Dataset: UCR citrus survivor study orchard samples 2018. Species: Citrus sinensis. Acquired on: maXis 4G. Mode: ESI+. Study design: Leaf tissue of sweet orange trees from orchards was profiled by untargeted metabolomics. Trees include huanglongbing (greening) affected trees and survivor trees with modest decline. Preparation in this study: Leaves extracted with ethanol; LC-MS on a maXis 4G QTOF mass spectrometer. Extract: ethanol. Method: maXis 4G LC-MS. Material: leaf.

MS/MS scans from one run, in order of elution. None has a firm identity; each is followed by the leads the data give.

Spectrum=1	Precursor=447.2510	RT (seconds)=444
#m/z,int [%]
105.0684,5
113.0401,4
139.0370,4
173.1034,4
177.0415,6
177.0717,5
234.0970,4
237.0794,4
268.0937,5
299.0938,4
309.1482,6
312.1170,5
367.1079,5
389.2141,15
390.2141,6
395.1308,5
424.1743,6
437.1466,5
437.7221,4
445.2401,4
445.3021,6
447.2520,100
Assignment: Best ion formula, uncertain: C22H40O7P+. Another ion of the same compound would help confirm this.

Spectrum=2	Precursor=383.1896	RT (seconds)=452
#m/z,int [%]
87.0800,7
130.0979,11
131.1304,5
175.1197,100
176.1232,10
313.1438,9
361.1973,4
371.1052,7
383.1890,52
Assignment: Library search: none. No formula scored well. Small ions: 130.0979 C5H12N3O+, 87.0800 C5H11O+.

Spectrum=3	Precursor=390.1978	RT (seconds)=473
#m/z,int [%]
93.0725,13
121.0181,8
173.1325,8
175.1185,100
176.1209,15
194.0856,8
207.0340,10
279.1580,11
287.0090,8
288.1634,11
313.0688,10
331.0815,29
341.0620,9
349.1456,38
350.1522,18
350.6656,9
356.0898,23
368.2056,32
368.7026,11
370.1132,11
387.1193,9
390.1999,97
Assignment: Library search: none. No formula scored well. Small ions: 173.1325 C13H17+.

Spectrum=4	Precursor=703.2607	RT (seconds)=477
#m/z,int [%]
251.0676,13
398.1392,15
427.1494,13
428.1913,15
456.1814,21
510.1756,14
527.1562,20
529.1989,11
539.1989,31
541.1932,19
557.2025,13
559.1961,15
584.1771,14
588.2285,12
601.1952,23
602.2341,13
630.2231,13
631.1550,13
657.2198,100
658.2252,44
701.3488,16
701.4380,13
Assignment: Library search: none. No formula scored well. Losses from the precursor: C2H6O to 657.2198, C6H10O4 to 557.2025.

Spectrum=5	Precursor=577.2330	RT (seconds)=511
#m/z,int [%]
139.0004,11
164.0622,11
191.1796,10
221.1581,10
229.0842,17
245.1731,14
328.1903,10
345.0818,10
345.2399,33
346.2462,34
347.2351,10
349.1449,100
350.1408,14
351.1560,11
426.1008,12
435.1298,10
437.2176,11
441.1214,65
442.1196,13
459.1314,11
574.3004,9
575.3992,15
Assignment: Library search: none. No formula scored well.

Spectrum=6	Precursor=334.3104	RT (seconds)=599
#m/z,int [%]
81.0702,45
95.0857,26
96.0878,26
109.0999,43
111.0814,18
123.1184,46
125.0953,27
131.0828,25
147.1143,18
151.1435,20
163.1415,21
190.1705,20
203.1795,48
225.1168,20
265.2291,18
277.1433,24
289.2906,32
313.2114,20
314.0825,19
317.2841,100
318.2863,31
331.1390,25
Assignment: Composition C22H40NO+; not identified further. Some main peaks are unassigned, so the spectrum may be mixed.

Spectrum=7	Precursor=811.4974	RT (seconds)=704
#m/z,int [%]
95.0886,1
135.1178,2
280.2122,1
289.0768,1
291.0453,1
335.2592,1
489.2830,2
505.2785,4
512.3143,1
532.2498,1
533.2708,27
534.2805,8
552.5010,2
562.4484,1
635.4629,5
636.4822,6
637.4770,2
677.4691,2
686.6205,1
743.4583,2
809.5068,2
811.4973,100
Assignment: Best ion formula, uncertain: C45H72NaO11+.
Fragment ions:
- m/z 135.1178 C10H15+
- m/z 289.0768 C8H17O11+
- m/z 335.2592 C21H35O3+
- m/z 489.2830 C26H42NaO7+
- m/z 533.2708 C27H42NaO9+
- m/z 635.4629 C39H64NaO5+ (loss of C6H8O6)
- m/z 811.4973 C45H72NaO11+ precursor

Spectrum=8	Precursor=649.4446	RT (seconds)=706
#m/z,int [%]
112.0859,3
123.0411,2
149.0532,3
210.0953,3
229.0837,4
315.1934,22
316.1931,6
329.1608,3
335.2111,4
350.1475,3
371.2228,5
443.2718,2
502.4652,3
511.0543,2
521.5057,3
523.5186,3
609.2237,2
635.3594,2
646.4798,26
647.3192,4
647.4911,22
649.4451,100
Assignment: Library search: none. No formula scored well.

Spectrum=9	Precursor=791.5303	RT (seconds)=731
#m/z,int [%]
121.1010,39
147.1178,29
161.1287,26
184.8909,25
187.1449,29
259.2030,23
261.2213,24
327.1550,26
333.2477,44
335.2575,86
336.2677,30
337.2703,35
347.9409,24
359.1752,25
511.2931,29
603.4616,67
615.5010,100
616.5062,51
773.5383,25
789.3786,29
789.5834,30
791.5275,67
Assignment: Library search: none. No formula scored well. Small ions: 161.1287 C7H17N2O2+, 121.1010 C9H13+.

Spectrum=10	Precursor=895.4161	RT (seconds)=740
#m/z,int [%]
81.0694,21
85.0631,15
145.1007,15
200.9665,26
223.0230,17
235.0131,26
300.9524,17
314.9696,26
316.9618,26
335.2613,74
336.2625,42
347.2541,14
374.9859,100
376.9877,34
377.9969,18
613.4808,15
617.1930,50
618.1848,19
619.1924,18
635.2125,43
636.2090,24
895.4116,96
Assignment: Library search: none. No formula scored well. Small ions: 145.1007 C11H13+, 81.0694 C6H9+.

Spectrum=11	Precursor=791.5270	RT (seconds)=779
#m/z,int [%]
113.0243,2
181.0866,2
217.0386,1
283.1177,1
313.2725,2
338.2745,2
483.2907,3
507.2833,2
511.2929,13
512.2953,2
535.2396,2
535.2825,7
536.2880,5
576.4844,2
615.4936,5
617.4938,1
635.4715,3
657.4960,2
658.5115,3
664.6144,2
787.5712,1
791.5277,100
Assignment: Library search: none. No formula scored well. Losses from the precursor: C6H8O6 to 615.4936.

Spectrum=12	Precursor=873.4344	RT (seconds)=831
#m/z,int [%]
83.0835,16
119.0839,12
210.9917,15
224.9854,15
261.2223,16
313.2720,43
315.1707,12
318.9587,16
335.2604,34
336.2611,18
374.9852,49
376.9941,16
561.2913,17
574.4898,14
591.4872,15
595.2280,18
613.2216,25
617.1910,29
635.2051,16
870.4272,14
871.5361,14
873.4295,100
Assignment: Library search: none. No formula scored well.

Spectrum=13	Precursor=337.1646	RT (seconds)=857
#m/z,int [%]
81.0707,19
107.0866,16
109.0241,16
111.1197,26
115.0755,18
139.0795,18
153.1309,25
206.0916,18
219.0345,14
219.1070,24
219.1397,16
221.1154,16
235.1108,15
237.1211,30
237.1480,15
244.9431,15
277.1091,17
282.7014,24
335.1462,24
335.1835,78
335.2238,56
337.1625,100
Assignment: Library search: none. No formula scored well. Small ions: 115.0755 C6H11O2+.
